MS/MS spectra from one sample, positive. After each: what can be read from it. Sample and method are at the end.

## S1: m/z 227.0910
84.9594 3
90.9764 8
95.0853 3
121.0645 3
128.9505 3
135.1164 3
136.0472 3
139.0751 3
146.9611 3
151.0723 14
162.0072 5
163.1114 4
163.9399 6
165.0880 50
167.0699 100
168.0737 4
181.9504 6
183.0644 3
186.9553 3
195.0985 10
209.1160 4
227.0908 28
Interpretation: Best ion formula, uncertain: C11H15O5+. Retention 2.3 min.
Fragment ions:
  227.0908 precursor
  167.0699 C9H11O3+ loss of C2H4O2

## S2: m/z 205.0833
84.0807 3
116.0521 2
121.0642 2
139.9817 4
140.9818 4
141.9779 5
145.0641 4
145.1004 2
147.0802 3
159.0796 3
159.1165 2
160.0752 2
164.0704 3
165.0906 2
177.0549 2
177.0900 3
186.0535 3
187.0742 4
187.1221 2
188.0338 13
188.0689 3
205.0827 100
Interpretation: Small ions: 145.1004 C11H13+, 121.0642 C8H9O+, 84.0807 C5H10N+. No formula scored well. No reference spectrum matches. Retention 2.3 min.

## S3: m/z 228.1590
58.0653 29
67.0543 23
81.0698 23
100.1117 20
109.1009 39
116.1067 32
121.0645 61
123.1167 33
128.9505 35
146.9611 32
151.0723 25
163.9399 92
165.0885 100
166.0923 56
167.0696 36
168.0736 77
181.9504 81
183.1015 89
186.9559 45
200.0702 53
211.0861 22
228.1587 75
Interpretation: Best ion formula, uncertain: C12H22NO3+. Much of the strong signal is not assigned to this ion. Retention 2.4 min.

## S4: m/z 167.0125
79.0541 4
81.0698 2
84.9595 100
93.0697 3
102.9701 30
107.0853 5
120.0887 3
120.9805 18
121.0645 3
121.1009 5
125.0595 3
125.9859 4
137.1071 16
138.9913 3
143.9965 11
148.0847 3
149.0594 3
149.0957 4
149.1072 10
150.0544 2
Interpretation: Reads as inorganic or metal-containing ion. Retention 2.4 min.

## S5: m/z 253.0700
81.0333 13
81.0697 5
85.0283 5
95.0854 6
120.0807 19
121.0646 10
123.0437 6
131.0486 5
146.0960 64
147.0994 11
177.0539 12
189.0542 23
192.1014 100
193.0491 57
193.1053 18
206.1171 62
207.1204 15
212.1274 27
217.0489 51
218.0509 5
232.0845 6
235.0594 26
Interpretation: Mass differences fit H2O to 235.0594, 2 H2O to 217.0489, C2H4O2 to 193.0491, CH2O2 + H2O to 189.0542. Small ions: 123.0437 C7H7O2+, 121.0646 C8H9O+, 95.0854 C7H11+, 81.0697 C6H9+, 81.0333 C5H5O+. No formula scored well. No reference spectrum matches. Retention 2.4 min.

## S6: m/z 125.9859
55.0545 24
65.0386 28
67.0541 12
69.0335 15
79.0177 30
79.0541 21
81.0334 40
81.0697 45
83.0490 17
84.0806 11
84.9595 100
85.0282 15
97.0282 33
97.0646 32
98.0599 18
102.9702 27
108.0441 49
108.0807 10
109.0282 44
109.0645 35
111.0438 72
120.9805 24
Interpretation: Small ions: 79.0177 C5H3O+. No formula scored well. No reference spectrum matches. Retention 2.4 min.

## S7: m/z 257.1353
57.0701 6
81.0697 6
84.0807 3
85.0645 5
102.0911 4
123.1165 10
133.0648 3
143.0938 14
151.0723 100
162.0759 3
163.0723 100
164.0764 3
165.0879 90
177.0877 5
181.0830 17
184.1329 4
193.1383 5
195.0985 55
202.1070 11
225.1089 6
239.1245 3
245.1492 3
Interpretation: Small ions: 81.0697 C6H9+, 57.0701 C4H9+. Ranked ion formulas (unconfirmed): C11H22NaO5+ (score 0.10, explains 78%). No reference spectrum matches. Retention 2.4 min.

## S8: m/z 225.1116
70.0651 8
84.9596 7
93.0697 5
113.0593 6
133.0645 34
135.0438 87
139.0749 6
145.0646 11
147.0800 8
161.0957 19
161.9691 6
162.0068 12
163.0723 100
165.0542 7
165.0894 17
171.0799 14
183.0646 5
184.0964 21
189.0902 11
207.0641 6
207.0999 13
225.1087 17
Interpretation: Likely formula C12H16O4 ([M+H]+, ion C12H17O4+). Retention 2.4 min.
Chance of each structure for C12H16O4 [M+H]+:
  0.06 1-(1,3-Dihydro-4-hydroxy-1-isobenzofuran, CC(O)C(O)CC1OCc2c(O)cccc21
  0.05 Vaccinol L, CC(O)C(O)CCc1cccc(O)c1C=O
  0.89 not listed
Fragment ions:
  189.0902 C12H13O2+ loss of 2 H2O
  183.0646 C9H11O4+ loss of C3H6
  171.0799 C12H11O+ loss of 3 H2O
  165.0542 C9H9O3+ loss of C3H8O
  161.0957 C11H13O+ loss of CH2O2 + H2O
  147.0800 C10H11O+ loss of C2H6O3
  145.0646 C10H9O+ loss of C2H8O3
  139.0749 C8H11O2+ loss of C4H6O2
  135.0438 C8H7O2+ loss of C4H10O2
  133.0645 C9H9O+ loss of C3H8O3
  113.0593 C6H9O2+
  93.0697 C7H9+

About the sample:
Instrument: Q Exactive
Run type: blank
Method: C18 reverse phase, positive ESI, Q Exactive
Dataset: Chemical and Genetic Fungal Diversity
Keywords: LCMS, ALTERNARIA
